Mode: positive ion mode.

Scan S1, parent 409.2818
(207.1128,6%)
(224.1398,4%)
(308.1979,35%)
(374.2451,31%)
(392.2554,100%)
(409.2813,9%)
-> Tentative composition C21H37N4O4+. (p = 0.89). Observed at 44 s.
Annotated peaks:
- 409.2813: precursor
- 392.2554: C21H34N3O4+ (loss of NH3)
- 374.2451: C21H32N3O3+ (loss of H2O + NH3)
- 224.1398: C11H18N3O2+
- 207.1128: C11H15N2O2+
Candidates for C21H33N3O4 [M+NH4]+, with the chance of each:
- CC(C)(C)C(=O)Nc1cc(NC(=O)C(C)(C)C)c(O)c(NC(=O)C(C)(C)C)c1 (in silico), p=17%
- other, p=83%

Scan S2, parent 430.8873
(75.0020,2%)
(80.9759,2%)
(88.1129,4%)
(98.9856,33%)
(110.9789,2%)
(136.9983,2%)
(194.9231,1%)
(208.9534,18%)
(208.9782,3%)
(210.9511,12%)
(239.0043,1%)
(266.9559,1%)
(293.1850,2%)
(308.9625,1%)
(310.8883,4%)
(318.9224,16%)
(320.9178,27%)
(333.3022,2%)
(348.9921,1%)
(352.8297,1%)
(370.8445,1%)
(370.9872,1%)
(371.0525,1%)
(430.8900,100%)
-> Reads as inorganic or metal-containing ion. (p = 0.80). Observed at 50 s.

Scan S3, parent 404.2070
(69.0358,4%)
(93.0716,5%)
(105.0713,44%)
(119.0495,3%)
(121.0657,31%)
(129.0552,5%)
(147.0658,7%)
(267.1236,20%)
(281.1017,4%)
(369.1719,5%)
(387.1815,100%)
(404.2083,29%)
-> Tentative composition C22H30NO6+. This ion alone may not settle the call. (p = 0.88). Observed at 36 s.
Annotated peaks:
- 404.2083: precursor
- 387.1815: C22H27O6+ (loss of NH3)
- 281.1017: C14H17O6+
- 267.1236: C14H19O5+
- 147.0658: C6H11O4+
- 129.0552: C6H9O3+
- 121.0657: C8H9O+

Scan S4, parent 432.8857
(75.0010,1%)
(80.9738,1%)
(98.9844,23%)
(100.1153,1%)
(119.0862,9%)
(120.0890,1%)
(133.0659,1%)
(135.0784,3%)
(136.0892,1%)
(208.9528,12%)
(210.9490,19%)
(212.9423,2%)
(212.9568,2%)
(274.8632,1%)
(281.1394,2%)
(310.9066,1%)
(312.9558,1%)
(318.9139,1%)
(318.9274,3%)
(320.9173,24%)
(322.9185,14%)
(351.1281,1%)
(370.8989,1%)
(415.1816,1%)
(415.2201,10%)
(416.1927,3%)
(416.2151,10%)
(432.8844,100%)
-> Reads as inorganic or metal-containing ion. (p = 0.80). Observed at 48 s.

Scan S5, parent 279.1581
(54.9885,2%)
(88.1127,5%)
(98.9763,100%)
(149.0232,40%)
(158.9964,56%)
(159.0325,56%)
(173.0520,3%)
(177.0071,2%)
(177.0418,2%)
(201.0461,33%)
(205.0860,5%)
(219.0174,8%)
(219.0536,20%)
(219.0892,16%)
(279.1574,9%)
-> Reads as calcium adduct ion (CaC10H27N2O4+). (p = 0.73). Observed at 9 s.

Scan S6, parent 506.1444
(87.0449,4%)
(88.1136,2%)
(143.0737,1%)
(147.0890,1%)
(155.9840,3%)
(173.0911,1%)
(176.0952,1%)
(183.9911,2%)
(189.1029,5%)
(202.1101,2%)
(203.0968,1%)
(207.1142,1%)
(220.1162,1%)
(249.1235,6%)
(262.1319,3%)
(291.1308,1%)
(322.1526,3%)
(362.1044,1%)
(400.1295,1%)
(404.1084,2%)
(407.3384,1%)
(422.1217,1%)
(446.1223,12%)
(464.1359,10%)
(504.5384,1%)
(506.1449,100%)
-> Tentatively CC(=O)Nc1cc(N(CCOC(C)=O)CCOC(C)=O)ccc1N=Nc1ccc([N+](=O)[O-])cc1Cl (C22H24ClN5O7, [M+H]+). Likely class: Benzene and substituted derivatives. (p = 0.63). Observed at 51 s.
Annotated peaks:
- 506.1449: precursor
- 446.1223: C20H21ClN5O5+ (loss of C2H4O2)
- 422.1217: C18H21ClN5O5+ (loss of C4H4O2)
- 404.1084: C15H21ClN4O7+•
- 362.1044: C21H17ClN3O+
- 291.1308: C10H19N4O6+
- 249.1235: C13H17N2O3+
- 202.1101: C9H17ClN3+
- 189.1029: C11H13N2O+
- 183.9911: C6H3ClN3O2+
- 176.0952: C7H15ClN3+
- 155.9840: C6H3ClNO2+
- 87.0449: C4H7O2+
Candidates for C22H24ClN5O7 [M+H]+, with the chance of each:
- CC(=O)Nc1cc(N(CCOC(C)=O)CCOC(C)=O)ccc1N=Nc1ccc([N+](=O)[O-])cc1Cl, p=63%
- other, p=37%

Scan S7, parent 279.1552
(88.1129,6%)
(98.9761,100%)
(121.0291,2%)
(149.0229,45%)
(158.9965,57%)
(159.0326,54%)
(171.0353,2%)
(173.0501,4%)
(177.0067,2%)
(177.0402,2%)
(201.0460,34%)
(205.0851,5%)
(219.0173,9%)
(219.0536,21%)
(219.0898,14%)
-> Reads as calcium adduct ion (CaC10H27N2O4+). (p = 0.73). Observed at 52 s.

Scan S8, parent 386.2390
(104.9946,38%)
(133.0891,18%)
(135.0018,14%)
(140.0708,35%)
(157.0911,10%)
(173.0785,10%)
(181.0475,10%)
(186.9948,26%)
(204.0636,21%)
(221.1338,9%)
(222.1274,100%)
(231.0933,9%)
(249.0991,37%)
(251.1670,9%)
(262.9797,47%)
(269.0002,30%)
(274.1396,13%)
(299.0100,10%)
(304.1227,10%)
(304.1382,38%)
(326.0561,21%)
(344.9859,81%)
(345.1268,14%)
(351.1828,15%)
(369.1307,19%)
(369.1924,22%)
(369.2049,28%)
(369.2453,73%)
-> Fragments with one fitting formula: 140.0708 C7H10NO2+. No confident formula. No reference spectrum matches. Observed at 21 s.

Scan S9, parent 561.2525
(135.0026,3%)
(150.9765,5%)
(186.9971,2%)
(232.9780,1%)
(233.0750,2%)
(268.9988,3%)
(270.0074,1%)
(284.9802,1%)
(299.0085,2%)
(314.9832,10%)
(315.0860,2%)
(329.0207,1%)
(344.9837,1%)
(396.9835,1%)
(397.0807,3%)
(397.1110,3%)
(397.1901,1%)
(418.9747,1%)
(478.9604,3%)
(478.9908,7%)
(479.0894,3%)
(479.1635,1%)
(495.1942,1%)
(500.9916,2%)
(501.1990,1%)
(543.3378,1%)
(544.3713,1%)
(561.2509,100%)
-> Tentative composition C24H42NaO13+. This ion alone may not settle the call. Observed at 22 s.

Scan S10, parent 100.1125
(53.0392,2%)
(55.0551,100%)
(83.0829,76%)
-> Losses from the precursor: C2H7N to 55.0551. Fragments with one fitting formula: 55.0551 C4H7+. No confident formula. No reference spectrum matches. Observed at 5 s.

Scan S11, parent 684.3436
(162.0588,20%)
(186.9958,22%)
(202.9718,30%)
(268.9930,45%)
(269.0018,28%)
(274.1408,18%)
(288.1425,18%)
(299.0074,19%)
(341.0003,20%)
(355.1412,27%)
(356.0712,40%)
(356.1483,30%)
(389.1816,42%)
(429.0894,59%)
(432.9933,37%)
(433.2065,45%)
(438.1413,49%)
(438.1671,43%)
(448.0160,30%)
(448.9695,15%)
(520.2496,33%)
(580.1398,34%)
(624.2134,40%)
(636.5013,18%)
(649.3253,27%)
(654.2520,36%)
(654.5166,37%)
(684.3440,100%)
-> The ion is C30H54NO16+. A better scan would help confirm this. Observed at 23 s.

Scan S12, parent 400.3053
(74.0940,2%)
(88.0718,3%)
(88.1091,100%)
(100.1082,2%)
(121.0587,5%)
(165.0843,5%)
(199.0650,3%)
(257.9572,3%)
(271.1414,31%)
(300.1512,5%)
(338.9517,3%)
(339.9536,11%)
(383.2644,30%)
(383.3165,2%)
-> The ion is C22H42NO5+. A better scan would help confirm this. Observed at 15 s.

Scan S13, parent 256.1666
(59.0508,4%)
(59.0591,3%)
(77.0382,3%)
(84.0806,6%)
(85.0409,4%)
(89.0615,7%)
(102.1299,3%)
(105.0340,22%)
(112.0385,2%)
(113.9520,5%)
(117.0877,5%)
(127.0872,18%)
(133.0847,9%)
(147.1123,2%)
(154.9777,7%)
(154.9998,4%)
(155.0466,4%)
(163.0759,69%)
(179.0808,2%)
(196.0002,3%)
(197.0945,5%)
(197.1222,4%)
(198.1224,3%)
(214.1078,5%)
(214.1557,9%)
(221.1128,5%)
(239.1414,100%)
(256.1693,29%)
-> Losses from the precursor: NH3 to 239.1414. Fragments with one fitting formula: 127.0872 C6H11N2O+, 84.0806 C5H10N+. No confident formula. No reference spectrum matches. Observed at 6 s.

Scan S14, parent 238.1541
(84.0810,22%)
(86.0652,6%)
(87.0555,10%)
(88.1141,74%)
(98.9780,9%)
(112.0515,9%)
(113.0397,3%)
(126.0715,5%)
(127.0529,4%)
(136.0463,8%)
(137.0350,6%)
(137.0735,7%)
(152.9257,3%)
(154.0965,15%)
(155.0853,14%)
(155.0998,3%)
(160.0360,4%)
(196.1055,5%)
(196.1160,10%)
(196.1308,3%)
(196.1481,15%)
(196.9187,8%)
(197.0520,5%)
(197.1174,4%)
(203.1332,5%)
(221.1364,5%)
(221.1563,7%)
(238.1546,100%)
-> Fragments with one fitting formula: 87.0555 C3H7N2O+, 84.0810 C5H10N+. Often a marker: 84.0810 (lysine or pipecolate immonium); isomers are possible. No confident formula. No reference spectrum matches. Observed at 6 s.

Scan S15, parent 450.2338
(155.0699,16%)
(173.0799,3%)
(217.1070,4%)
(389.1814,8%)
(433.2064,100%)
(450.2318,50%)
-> [M+NH4]+ of C20H32O10, probably 1,4,7,14,17,20-hexaoxacyclohexacosane-8,13,21,26-tetrone, O=C1CCCCC(=O)OCCOCCOC(=O)CCCCC(=O)OCCOCCO1. (p = 0.74). Observed at 25 s.
Annotated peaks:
- 450.2318: precursor
- 433.2064: C20H33O10+ (loss of NH3)
- 389.1814: C18H29O9+ (loss of C2H7NO)
- 155.0699: C8H11O3+
Candidates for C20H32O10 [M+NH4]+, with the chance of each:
- 1,4,7,14,17,20-hexaoxacyclohexacosane-8,13,21,26-tetrone, O=C1CCCCC(=O)OCCOCCOC(=O)CCCCC(=O)OCCOCCO1, p=74%
- other, p=26%

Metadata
Organism: Mus musculus
Material: retina
Health: diabetic
Genotype: db/db
Enos background: +/+
Data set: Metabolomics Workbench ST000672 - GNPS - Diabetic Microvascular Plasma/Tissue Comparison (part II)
